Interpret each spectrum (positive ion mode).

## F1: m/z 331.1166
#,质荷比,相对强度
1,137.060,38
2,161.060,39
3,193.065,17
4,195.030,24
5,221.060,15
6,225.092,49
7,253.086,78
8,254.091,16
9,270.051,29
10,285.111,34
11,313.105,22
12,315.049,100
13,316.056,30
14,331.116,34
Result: C18H19O6+; most likely C18H18O6 as [M+H]+. No structure assigned. Estimated probability 0.96. Elutes at 222 s.
Peaks: m/z 137.060 C8H9O2+; m/z 161.060 C10H9O2+; m/z 193.065 C14H9O+; m/z 195.030 C9H7O5+; m/z 221.060 C15H9O2+; m/z 225.092 C15H13O2+; m/z 253.086 C16H13O3+ (loss of C2H6O3); m/z 270.051 C15H10O5+•; m/z 285.111 C17H17O4+ (loss of CH2O2); m/z 331.116 C18H19O6+ precursor

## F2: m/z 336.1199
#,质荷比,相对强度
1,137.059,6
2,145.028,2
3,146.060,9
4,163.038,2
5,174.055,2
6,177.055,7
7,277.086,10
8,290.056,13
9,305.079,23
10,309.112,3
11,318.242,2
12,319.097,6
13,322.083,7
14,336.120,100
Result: Likely feruloyltyramine, COc1cc(C=CC(=O)NCCc2ccc(O)cc2)ccc1O (C18H19NO4, [M+Na]+). Another ion of the same compound would help confirm this. Estimated probability 0.84. Elutes at 222 s.
Peaks: m/z 137.059 C8H9O2+; m/z 145.028 C9H5O2+; m/z 146.060 C9H8NO+; m/z 163.038 C9H7O3+ caffeoyl acylium; m/z 174.055 C10H8NO2+; m/z 177.055 C10H9O3+ feruloyl acylium; m/z 277.086 C18H13O3+ (loss of H6NNaO); m/z 305.079 C17H14NaO4+ (loss of CH5N); m/z 336.120 C18H19NNaO4+ precursor

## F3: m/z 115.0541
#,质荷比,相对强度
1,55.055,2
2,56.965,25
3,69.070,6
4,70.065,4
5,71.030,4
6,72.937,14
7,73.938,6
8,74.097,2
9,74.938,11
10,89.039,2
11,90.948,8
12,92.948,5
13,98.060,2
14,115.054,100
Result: Small ions: 89.039 C7H5+. No confident formula. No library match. Elutes at 223 s.

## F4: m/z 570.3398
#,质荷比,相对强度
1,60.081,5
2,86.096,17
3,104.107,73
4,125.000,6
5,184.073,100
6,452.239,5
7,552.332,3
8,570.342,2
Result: A weak lead: LPC 18:1;O3, C26H52NO10P, [M+H]+. Estimated probability 0.95. Elutes at 223 s.
Peaks: m/z 60.081 C3H10N+; m/z 86.096 C5H12N+; m/z 104.107 C5H14NO+; m/z 125.000 C2H6O4P+; m/z 184.073 C5H15NO4P+; m/z 452.239 C20H39NO8P+; m/z 570.342 C26H53NO10P+ precursor

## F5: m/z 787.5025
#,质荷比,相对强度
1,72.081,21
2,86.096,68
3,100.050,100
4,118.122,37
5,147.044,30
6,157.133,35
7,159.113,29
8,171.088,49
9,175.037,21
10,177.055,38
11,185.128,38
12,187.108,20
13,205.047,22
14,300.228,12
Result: Small ions: 171.088 C6H11N4O2+, 159.113 C7H15N2O2+, 157.133 C8H17N2O+, 118.122 C6H16NO+, 100.050 C3H6N3O+, 86.096 C5H12N+, 72.081 C4H10N+. Commonly read as 86.096 (leucine or isoleucine immonium), though other structures fit. No confident formula. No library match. Elutes at 233 s.

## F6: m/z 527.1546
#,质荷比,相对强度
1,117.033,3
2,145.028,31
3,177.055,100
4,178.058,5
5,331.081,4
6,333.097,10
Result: Tentatively COc1ccc(C=CC(=O)OC2CC(O)(C(=O)O)CC(O)C2OC(=O)C=Cc2ccc(O)c(OC)c2)cc1O or a related isomer (C27H28O12, [M+H-H2O]+). Estimated probability 0.51. Elutes at 233 s.
Ranked candidates for C27H28O12 [M+H-H2O]+: COc1ccc(C=CC(=O)OC2CC(O)(C(=O)O)CC(O)C2OC(=O)C=Cc2ccc(O)c(OC)c2)cc1O: 0.13; 4,5-Diferuloylquinic acid, COc1cc(C=CC(=O)OC2CC(O)(C(=O)O)CC(O)C2OC(=O)C=Cc2ccc(O)c(OC)c2)ccc1O: 0.08; none of these: 0.79
Peaks: m/z 145.028 C9H5O2+; m/z 177.055 C10H9O3+; m/z 333.097 C17H17O7+

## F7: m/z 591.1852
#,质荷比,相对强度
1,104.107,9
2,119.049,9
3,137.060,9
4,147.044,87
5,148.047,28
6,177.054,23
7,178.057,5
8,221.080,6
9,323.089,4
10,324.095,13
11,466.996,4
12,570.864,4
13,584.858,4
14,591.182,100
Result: Small ions: 137.060 C8H9O2+, 104.107 C5H14NO+. No confident formula. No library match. Elutes at 236 s.

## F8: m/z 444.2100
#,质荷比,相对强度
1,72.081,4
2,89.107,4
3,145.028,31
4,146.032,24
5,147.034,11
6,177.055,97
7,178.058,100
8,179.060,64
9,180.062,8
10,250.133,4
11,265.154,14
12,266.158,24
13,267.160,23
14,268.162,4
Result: No confident formula. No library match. Elutes at 228 s.

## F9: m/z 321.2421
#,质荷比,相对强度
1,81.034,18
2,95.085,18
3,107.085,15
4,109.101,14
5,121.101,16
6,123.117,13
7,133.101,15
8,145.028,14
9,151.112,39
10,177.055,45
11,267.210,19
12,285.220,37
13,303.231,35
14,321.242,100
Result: Ion formula C20H33O3+; adduct and structure open. Estimated probability 1.00. Elutes at 217 s.
Ranked candidates: aphidicolin, CC1(CO)C(O)CCC2(C)C1CCC1CC3CC12CCC3(O)CO as [M+H-H2O]+: 0.30; Kirenol, CC1(C(O)CO)C=C2CCC3C(C)(CO)CC(O)CC3(C)C2CC1 as [M+H-H2O]+: 0.14; CC12CCC3C(CCC4C(C)(CO)C(O)CCC34C)(CC1=O)C2 as [M+H]+: 0.05; none of these: 0.51
Peaks: m/z 81.034 C5H5O+; m/z 95.085 C7H11+; m/z 107.085 C8H11+; m/z 109.101 C8H13+; m/z 121.101 C9H13+; m/z 123.117 C9H15+; m/z 133.101 C10H13+; m/z 151.112 C10H15O+; m/z 267.210 C20H27+ (loss of 3 H2O); m/z 285.220 C20H29O+ (loss of 2 H2O); m/z 303.231 C20H31O2+ (loss of H2O); m/z 321.242 C20H33O3+ precursor

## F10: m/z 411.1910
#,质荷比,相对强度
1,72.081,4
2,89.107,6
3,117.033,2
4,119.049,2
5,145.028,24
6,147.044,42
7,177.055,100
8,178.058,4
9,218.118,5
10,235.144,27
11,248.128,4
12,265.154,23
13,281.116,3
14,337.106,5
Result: Likely COc1cc(C=CC(=O)NCCCCNC(=O)C=Cc2ccc(O)cc2)ccc1O (C23H26N2O5, [M+H]+). Likely class: Cinnamic acids and derivatives. Estimated probability 0.73. Elutes at 218 s.
Ranked candidates for C23H26N2O5 [M+H]+: COc1cc(C=CC(=O)NCCCCNC(=O)C=Cc2ccc(O)cc2)ccc1O: 0.73; Coumaroyl feruloylputrescine, COc1cc(C=CC(=O)N(CCCCN)C(=O)C=Cc2ccc(O)cc2)ccc1O: 0.04; none of these: 0.23
Peaks: m/z 72.081 C4H10N+; m/z 89.107 C4H13N2+; m/z 145.028 C9H5O2+; m/z 147.044 C9H7O2+ coumaroyl acylium; m/z 177.055 C10H9O3+ feruloyl acylium; m/z 218.118 C13H16NO2+ (piece *CCCCNC(=O)C=Cc1ccc(O)cc1); m/z 235.144 C13H19N2O2+ (piece *NCCCCNC(=O)C=Cc1ccc(O)cc1); m/z 265.154 C14H21N2O3+; m/z 337.106 C20H17O5+ (loss of C3H10N2)

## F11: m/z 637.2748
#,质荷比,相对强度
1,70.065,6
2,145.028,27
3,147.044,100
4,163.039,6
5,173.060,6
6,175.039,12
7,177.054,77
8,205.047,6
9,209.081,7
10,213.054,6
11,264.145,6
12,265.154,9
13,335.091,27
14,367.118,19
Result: Small ions: 70.065 C4H8N+. Ranked ion formulas (unconfirmed): C34H41N2O10+ (90% of fragment height). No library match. Elutes at 215 s.

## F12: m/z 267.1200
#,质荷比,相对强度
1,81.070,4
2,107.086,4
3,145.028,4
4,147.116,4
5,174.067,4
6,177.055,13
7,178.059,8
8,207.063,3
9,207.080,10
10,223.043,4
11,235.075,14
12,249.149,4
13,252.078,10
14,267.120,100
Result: Best ion formula, uncertain: C12H20NaO5+. Another ion of the same compound would help confirm this. Elutes at 213 s.

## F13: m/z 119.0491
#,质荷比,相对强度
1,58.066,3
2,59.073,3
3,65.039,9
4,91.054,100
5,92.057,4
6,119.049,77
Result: Ion formula C8H7O+; adduct and structure open. Estimated probability 1.00. Elutes at 231 s.
Ranked candidates: Phenylacetic acid, O=C(O)Cc1ccccc1 as [M+H-H2O]+: 0.30; 4-ethenylidenecyclohexa-2,5-dien-1-one, C=C=C1C=CC(=O)C=C1 as [M+H]+: 0.04; none of these: 0.66
Peaks: m/z 65.039 C5H5+ (loss of C3H2O); m/z 91.054 C7H7+ (loss of CO); m/z 119.049 C8H7O+ precursor

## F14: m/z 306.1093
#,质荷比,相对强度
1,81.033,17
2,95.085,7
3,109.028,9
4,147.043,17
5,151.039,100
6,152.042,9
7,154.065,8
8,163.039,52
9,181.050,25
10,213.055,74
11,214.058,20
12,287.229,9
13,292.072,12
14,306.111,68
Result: Best ion formula, uncertain: C17H17NNaO3+. This scan alone may not settle the call. Estimated probability 0.73. Elutes at 217 s.
Peaks: m/z 81.033 C5H5O+; m/z 95.085 C7H11+; m/z 109.028 C6H5O2+; m/z 147.043 C9H7O2+; m/z 151.039 C8H7O3+; m/z 154.065 C11H8N+; m/z 163.039 C9H7O3+; m/z 181.050 C10H8NNaO+•; m/z 213.055 C13H9O3+ (loss of C4H8NNa); m/z 306.111 C17H17NNaO3+ precursor

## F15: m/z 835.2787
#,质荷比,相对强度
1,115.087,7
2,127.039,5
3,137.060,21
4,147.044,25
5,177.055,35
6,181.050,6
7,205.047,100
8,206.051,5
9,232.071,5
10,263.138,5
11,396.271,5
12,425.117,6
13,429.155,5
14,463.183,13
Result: Small ions: 137.060 C8H9O2+, 127.039 C6H7O3+, 115.087 C5H11N2O+. No confident formula. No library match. Elutes at 234 s.

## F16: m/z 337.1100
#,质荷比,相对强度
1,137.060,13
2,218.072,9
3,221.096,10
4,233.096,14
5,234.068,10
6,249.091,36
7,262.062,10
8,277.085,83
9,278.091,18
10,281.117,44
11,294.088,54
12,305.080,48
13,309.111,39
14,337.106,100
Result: Small ions: 137.060 C8H9O2+. No confident formula. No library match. Elutes at 218 s.

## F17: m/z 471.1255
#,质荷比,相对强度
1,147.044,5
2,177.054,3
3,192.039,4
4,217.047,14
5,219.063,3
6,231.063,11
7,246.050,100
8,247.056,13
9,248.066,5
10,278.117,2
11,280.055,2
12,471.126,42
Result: C22H24NaO10+; most likely C22H24O10 as [M+Na]+. No structure assigned. Estimated probability 0.88. Elutes at 219 s.
Peaks: m/z 147.044 C9H7O2+; m/z 217.047 C10H10NaO4+; m/z 231.063 C11H12NaO4+; m/z 246.050 C11H11NaO5+•; m/z 471.126 C22H24NaO10+ precursor

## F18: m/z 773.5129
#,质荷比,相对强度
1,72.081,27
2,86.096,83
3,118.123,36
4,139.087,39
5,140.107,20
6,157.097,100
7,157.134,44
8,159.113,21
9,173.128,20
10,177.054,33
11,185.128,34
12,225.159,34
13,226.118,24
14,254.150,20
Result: Best ion formula, uncertain: C36H69N8O10+. Estimated probability 0.68. Elutes at 232 s.
Peaks: m/z 72.081 C4H10N+; m/z 86.096 C5H12N+; m/z 118.123 C6H16NO+; m/z 139.087 C7H11N2O+; m/z 140.107 C8H14NO+; m/z 157.097 C7H13N2O2+; m/z 157.134 C8H17N2O+; m/z 159.113 C7H15N2O2+; m/z 173.128 C8H17N2O2+; m/z 177.054 C10H9O3+; m/z 185.128 C9H17N2O2+; m/z 225.159 C12H21N2O2+; m/z 226.118 C10H16N3O3+; m/z 254.150 C12H20N3O3+

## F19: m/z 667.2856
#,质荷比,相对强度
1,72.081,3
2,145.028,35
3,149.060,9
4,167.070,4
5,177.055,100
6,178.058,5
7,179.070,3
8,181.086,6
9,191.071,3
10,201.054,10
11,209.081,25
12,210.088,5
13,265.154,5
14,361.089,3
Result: Best ion formula, uncertain: C35H43N2O11+. This scan alone may not settle the call. Estimated probability 0.74. Elutes at 222 s.
Peaks: m/z 145.028 C9H5O2+; m/z 149.060 C9H9O2+; m/z 167.070 C9H11O3+; m/z 177.055 C10H9O3+; m/z 181.086 C10H13O3+; m/z 201.054 C12H9O3+; m/z 209.081 C11H13O4+; m/z 265.154 C14H21N2O3+

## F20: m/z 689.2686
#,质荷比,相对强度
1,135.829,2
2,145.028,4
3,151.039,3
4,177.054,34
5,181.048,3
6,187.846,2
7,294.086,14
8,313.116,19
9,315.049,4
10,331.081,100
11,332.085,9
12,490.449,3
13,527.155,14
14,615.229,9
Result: Best ion formula, uncertain: C35H42N2NaO11+. Another ion of the same compound would help confirm this. Estimated probability 0.52. Elutes at 212 s.
Peaks: m/z 145.028 C9H5O2+; m/z 177.054 C10H9O3+; m/z 313.116 C15H18N2NaO4+; m/z 315.049 C16H11O7+; m/z 331.081 C17H15O7+; m/z 527.155 C27H27O11+; m/z 615.229 C32H36N2NaO9+ (loss of C3H6O2)

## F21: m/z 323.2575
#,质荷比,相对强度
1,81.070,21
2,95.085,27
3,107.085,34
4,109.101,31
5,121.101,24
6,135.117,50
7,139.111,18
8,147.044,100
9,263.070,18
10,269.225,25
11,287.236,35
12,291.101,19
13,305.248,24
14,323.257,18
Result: Ion formula C20H35O3+; adduct and structure open. Estimated probability 0.99. Elutes at 226 s.
Peaks: m/z 81.070 C6H9+; m/z 95.085 C7H11+; m/z 107.085 C8H11+; m/z 109.101 C8H13+; m/z 121.101 C9H13+; m/z 135.117 C10H15+; m/z 139.111 C9H15O+; m/z 287.236 C20H31O+ (loss of 2 H2O); m/z 305.248 C20H33O2+ (loss of H2O); m/z 323.257 C20H35O3+ precursor

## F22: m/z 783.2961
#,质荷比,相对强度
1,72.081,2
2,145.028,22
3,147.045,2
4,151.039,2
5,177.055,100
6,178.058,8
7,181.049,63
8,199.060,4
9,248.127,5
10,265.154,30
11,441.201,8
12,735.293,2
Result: Best ion formula, uncertain: C39H47N2O15+. Another ion of the same compound would help confirm this. Estimated probability 0.75. Elutes at 231 s.
Peaks: m/z 145.028 C9H5O2+; m/z 177.055 C10H9O3+; m/z 181.049 C9H9O4+; m/z 199.060 C9H11O5+; m/z 248.127 C14H18NO3+; m/z 265.154 C14H21N2O3+; m/z 441.201 C24H29N2O6+

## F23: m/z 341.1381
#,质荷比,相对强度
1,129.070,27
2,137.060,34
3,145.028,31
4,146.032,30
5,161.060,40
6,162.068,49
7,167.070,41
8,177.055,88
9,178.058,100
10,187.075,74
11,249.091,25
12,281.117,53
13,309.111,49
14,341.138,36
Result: Best ion formula, uncertain: C20H21O5+. Estimated probability 0.69. Elutes at 214 s.
Peaks: m/z 129.070 C10H9+; m/z 137.060 C8H9O2+; m/z 145.028 C9H5O2+; m/z 161.060 C10H9O2+; m/z 162.068 C10H10O2+•; m/z 167.070 C9H11O3+; m/z 177.055 C10H9O3+; m/z 187.075 C12H11O2+; m/z 249.091 C17H13O2+ (loss of C3H8O3); m/z 281.117 C18H17O3+ (loss of C2H4O2); m/z 309.111 C19H17O4+ (loss of CH4O); m/z 341.138 C20H21O5+ precursor

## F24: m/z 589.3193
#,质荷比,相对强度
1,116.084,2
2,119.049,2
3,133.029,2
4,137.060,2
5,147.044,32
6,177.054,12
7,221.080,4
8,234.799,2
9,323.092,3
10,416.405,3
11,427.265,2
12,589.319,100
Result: Small ions: 119.049 C8H7O+. Ranked ion formulas (unconfirmed): C33H49O7S+ (81% of fragment height). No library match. Elutes at 230 s.

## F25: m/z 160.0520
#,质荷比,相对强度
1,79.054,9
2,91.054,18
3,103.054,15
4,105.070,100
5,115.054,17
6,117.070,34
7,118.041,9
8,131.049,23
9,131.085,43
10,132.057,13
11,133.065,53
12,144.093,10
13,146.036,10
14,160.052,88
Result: Neutral losses: CO to 132.057. Small ions: 115.054 C9H7+, 103.054 C8H7+, 91.054 C7H7+, 79.054 C6H7+. Commonly read as 91.054 (benzyl or tropylium), though other structures fit. No confident formula. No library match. Elutes at 237 s.

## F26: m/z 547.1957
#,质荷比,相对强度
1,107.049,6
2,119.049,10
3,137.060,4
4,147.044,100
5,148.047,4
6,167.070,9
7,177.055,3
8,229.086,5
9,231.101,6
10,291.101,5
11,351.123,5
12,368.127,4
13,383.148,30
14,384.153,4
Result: C31H31O9+; most likely C31H30O9 as [M+H]+. No structure assigned. Estimated probability 0.75. Elutes at 221 s.
Peaks: m/z 107.049 C7H7O+; m/z 119.049 C8H7O+; m/z 147.044 C9H7O2+; m/z 167.070 C9H11O3+; m/z 229.086 C14H13O3+; m/z 231.101 C14H15O3+; m/z 291.101 C19H15O3+; m/z 351.123 C21H19O5+; m/z 383.148 C22H23O6+

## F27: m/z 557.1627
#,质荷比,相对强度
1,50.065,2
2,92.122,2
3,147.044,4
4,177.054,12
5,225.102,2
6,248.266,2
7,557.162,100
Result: Best ion formula, uncertain: C26H30NaO12+. Estimated probability 0.71. Elutes at 211 s.
Peaks: m/z 147.044 C9H7O2+; m/z 177.054 C10H9O3+; m/z 557.162 C26H30NaO12+ precursor

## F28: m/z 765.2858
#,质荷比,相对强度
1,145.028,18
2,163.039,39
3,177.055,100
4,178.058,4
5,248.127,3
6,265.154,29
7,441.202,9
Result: C39H45N2O14+; most likely C39H44N2O14 as [M+H]+. No structure assigned. Likely class: Cinnamic acids and derivatives. Estimated probability 0.82. Elutes at 231 s.
Peaks: m/z 145.028 C9H5O2+; m/z 163.039 C9H7O3+; m/z 177.055 C10H9O3+; m/z 265.154 C14H21N2O3+; m/z 441.202 C24H29N2O6+

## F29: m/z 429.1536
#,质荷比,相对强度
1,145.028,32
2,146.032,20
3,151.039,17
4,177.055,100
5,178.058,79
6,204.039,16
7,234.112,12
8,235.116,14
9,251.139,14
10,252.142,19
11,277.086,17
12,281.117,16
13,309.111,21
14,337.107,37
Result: C23H25O8+; most likely C23H24O8 as [M+H]+. No structure assigned. Estimated probability 0.84. Elutes at 219 s.
Peaks: m/z 145.028 C9H5O2+; m/z 151.039 C8H7O3+; m/z 177.055 C10H9O3+; m/z 277.086 C18H13O3+; m/z 281.117 C18H17O3+; m/z 309.111 C19H17O4+; m/z 337.107 C20H17O5+ (loss of C3H8O3)

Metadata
Source given for the study: C57BL/6N
MS platform: Q Exactive
Sample metadata: material: rodent bedding; latitude and longitude as deposited: 42.06 N, 87.67 W; time: post stress; extract: methanol-water (1:1); method: C18 reverse phase, positive mode, Q Exactive
Data set: ONR Primary - Stool
MassIVE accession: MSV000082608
